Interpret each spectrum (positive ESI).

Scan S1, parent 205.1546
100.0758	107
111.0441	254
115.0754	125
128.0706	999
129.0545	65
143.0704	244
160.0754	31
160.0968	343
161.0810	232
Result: Ion C9H21N2O3+, likely [M+NH4]+ of C9H17NO3; structure open. Estimated probability 0.74. Retention time: 2.7 min.
Assigned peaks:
- 160.0968 = C7H14NO3+ (loss of C2H7N)
- 128.0706 = C6H10NO2+ (loss of C3H11NO)
- 115.0754 = C6H11O2+ (loss of C3H10N2O)
- 111.0441 = C6H7O2+ (loss of C3H14N2O)
- 100.0758 = C5H10NO+
Possible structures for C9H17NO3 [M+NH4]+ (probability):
- 7-(dimethylamino)-7-oxoheptanoic acid, CN(C)C(=O)CCCCCC(=O)O: 0.17
- not listed: 0.83

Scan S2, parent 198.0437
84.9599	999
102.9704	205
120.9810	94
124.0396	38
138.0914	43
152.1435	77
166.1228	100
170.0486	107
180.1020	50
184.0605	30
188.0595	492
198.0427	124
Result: Probably not a sample metabolite as such: calcium adduct ion, CaC7H12NO3+. Estimated probability 0.63. Retention time: 2.7 min.

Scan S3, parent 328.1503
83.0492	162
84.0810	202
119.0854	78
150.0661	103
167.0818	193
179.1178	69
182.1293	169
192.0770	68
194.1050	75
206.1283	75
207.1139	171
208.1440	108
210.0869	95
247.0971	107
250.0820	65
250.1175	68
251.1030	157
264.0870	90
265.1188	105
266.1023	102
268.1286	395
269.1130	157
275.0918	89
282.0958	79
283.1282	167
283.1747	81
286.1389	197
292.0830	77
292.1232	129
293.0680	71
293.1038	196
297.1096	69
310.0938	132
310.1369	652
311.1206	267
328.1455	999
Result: Mass differences fit C2H2O to 286.1389, CH3NO to 283.1282, C2H4O2 to 268.1286. Fragments with one fitting formula: 167.0818 C8H11N2O2+, 119.0854 C9H11+, 84.0810 C5H10N+, 83.0492 C5H7O+. Retention time: 2.7 min.

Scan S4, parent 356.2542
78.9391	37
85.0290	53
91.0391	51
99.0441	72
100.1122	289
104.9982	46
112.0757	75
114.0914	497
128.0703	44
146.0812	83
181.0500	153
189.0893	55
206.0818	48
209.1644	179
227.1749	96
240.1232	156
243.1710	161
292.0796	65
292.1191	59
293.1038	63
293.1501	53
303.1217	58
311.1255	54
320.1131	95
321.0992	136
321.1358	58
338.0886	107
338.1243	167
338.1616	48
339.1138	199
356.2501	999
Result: Fragments with one fitting formula: 146.0812 C6H12NO3+, 128.0703 C6H10NO2+, 114.0914 C6H12NO+, 112.0757 C6H10NO+, 100.1122 C6H14N+, 99.0441 C5H7O2+, 91.0391 C3H7O3+, 85.0290 C4H5O2+. Retention time: 2.7 min.

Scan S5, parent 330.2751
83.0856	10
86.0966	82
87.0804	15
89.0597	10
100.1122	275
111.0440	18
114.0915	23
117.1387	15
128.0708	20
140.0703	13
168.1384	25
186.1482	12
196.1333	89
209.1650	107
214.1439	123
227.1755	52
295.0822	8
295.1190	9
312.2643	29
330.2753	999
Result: Ion C17H36N3O3+, likely [M+H]+ of C17H35N3O3; structure open. Estimated probability 0.87. Retention time: 2.8 min.
Assigned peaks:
- 330.2753 = C17H36N3O3+ precursor
- 312.2643 = C17H34N3O2+ (loss of H2O)
- 227.1755 = C12H23N2O2+
- 214.1439 = C11H20NO3+
- 186.1482 = C10H20NO2+
- 168.1384 = C10H18NO+
- 140.0703 = C7H10NO2+
- 128.0708 = C6H10NO2+
- 117.1387 = C6H17N2+
- 114.0915 = C6H12NO+
- 111.0440 = C6H7O2+
- 100.1122 = C6H14N+
- 87.0804 = C5H11O+
- 86.0966 = C5H12N+

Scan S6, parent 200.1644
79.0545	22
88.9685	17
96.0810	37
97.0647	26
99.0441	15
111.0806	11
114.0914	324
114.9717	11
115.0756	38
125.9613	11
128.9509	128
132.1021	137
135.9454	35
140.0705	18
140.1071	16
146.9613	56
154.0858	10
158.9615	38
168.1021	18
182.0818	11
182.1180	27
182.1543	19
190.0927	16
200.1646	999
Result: Ion C11H22NO2+, likely [M+H]+ of C11H21NO2; structure open. Estimated probability 0.90. Retention time: 2.8 min.
Assigned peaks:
- 200.1646 = C11H22NO2+ precursor
- 182.1543 = C11H20NO+ (loss of H2O)
- 140.1071 = C8H14NO+ (loss of C3H8O)
- 132.1021 = C6H14NO2+ (loss of C5H8)
- 115.0756 = C6H11O2+ (loss of C5H11N)
- 114.0914 = C6H12NO+ (loss of C5H10O)
- 99.0441 = C5H7O2+
- 97.0647 = C6H9O+
- 96.0810 = C6H10N+
- 79.0545 = C6H7+

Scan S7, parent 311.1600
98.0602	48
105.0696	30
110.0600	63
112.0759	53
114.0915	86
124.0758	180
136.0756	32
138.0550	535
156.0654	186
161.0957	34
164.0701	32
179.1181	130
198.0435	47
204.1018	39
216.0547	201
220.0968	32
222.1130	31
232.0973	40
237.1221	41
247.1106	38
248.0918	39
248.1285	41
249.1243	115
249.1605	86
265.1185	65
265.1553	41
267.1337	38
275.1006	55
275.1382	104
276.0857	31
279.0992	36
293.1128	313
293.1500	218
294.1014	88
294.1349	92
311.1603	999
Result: Ion C15H23N2O5+, likely [M+H]+ of C15H22N2O5; structure open. Estimated probability 0.71. Retention time: 2.8 min.
Assigned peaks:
- 311.1603 = C15H23N2O5+ precursor
- 293.1500 = C15H21N2O4+ (loss of H2O)
- 275.1382 = C15H19N2O3+ (loss of 2 H2O)
- 267.1337 = C13H19N2O4+ (loss of C2H4O)
- 265.1553 = C14H21N2O3+ (loss of CH2O2)
- 265.1185 = C13H17N2O4+ (loss of C2H6O)
- 249.1605 = C14H21N2O2+ (loss of CH2O3)
- 249.1243 = C13H17N2O3+ (loss of C2H6O2)
- 248.1285 = C14H18NO3+ (loss of CH5NO2)
- 248.0918 = C13H14NO4+ (loss of C2H9NO)
- 232.0973 = C13H14NO3+ (loss of C2H9NO2)
- 222.1130 = C12H16NO3+ (loss of C3H7NO2)
- 220.0968 = C12H14NO3+ (loss of C3H9NO2)
- 204.1018 = C12H14NO2+
- 179.1181 = C10H15N2O+
- 164.0701 = C9H10NO2+
- 161.0957 = C11H13O+
- 156.0654 = C7H10NO3+
- 138.0550 = C7H8NO2+
- 136.0756 = C8H10NO+
- 124.0758 = C7H10NO+
- 114.0915 = C6H12NO+
- 112.0759 = C6H10NO+
- 110.0600 = C6H8NO+
- 105.0696 = C8H9+
- 98.0602 = C5H8NO+

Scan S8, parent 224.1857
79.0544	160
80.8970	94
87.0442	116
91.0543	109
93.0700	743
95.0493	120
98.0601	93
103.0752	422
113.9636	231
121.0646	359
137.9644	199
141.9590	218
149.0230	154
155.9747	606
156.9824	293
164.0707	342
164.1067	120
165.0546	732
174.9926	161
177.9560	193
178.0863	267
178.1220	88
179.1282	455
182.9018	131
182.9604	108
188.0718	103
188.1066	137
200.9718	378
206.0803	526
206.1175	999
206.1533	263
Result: Tentative composition C10H26NO4+. This spectrum alone may not be enough to confirm it. Retention time: 2.7 min.

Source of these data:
Source given for the study: environmental samples
Acquired on: Q Exactive
Setting: coral reef
Material: reef water dissolved organic matter
Data set: Moorea2021 Diel PearlJam Recharge
